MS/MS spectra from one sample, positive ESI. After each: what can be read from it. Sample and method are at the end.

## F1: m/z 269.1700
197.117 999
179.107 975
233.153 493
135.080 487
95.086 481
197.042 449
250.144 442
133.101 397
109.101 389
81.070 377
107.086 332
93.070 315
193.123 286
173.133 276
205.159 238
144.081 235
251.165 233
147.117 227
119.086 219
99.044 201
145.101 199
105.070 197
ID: Fragments with one fitting formula: 147.117 C11H15+, 133.101 C10H13+, 119.086 C9H11+, 109.101 C8H13+, 107.086 C8H11+, 95.086 C7H11+, 93.070 C7H9+, 81.070 C6H9+. It comes off at 133 s.

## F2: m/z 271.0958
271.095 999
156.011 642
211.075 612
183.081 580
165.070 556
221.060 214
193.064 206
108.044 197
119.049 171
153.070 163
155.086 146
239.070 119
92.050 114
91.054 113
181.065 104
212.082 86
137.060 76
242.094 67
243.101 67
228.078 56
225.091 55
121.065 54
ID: Losses from the precursor: CO to 243.101, CH4O to 239.070, C2H4O2 to 211.075. Peaks explained: 221.060 C15H9O2+, 211.075 C14H11O2+, 193.064 C14H9O+, 183.081 C13H11O+, 165.070 C13H9+, 119.049 C8H7O+. Likely formula C16H14O4 ([M+H]+, ion C16H15O4+). It comes off at 133 s.
Candidates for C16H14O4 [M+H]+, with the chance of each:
COc1cc(C=Cc2ccc(O)c(C=O)c2)ccc1O, p=0.08
COc1cc(C=Cc2ccc(O)cc2)cc(C=O)c1O (in silico), p=0.05
other, p=0.87

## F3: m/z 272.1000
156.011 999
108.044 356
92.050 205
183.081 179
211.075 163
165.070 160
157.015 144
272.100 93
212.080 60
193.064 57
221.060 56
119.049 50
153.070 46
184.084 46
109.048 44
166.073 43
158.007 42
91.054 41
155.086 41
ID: Tentative composition C16H15O4+. What was isolated is the M+1 isotope of that ion. It comes off at 130 s.

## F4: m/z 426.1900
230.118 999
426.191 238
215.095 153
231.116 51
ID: Candidate ion formulas, none certain: C24H28NO6+, score 0.67. The first would be C24H27NO6 as [M+H]+. Assuming C24H28NO6+: assigned ions: 231.116 C18H15+, 230.118 C14H16NO2+. It comes off at 131 s.

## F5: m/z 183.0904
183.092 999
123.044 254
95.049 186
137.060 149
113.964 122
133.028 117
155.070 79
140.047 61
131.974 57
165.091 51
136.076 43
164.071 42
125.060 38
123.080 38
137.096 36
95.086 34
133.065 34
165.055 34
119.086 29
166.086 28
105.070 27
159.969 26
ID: Fragments with one fitting formula: 119.086 C9H11+, 105.070 C8H9+. It comes off at 135 s.

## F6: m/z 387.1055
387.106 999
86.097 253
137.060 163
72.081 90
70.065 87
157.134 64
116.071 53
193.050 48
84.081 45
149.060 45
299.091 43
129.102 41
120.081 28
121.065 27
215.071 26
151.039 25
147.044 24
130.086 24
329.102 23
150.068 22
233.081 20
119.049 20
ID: Fragments with one fitting formula: 157.134 C8H17N2O+, 120.081 C8H10N+, 116.071 C5H10NO2+, 86.097 C5H12N+, 84.081 C5H10N+, 72.081 C4H10N+, 70.065 C4H8N+. Possible markers: 86.097 (leucine or isoleucine immonium), 84.081 (lysine or pipecolate immonium), 70.065 (proline immonium). It comes off at 131 s.

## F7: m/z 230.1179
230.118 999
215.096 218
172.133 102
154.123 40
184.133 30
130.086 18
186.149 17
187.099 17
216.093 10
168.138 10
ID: Tentative composition C14H16NO2+. It comes off at 126 s.

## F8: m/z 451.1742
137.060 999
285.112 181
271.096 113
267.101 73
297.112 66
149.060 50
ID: Fragment formulas: 285.112 C17H17O4+, 271.096 C16H15O4+, 137.060 C8H9O2+. Likely formula C26H26O7 ([M+H]+, ion C26H27O7+). It comes off at 130 s.
Candidates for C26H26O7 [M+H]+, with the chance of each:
COc1cc(C2Oc3cc(OCCO)c4c(c3CC2O)CCc2cc(O)ccc2-4)ccc1O, p=0.50
other, p=0.50

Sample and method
Source: Homo sapiens
MS platform: Q Exactive
Material: feces
Clinical group: healthy
Extract: ethanol-water (9:1)
Method: C18 positive ESI, Q Exactive
Study: Amerindians UrbanizationGradient
MassIVE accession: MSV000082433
